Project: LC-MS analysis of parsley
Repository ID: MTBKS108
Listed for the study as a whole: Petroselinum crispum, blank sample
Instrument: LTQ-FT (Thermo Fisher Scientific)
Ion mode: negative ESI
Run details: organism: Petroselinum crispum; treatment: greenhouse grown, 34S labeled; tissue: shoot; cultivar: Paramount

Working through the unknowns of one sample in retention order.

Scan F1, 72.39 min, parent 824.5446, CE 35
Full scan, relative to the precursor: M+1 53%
strong (>30%): 765.4732 [C42H70O10P- loss of C3H9N]
medium (5-30%): 764.4603 [C42H69O10P-•]
Interpretation: Tentative composition C45H79NO10P-.

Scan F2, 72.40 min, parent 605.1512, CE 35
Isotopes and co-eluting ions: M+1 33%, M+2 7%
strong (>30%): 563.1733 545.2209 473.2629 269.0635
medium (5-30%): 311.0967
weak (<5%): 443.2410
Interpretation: Tentative composition C28H29O15-. Much of the strong signal is not assigned to this ion.

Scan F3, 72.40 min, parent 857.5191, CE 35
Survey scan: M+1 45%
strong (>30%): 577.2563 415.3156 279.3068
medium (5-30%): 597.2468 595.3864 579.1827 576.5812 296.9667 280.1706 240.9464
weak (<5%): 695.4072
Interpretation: Tentative composition C45H78O13P-.
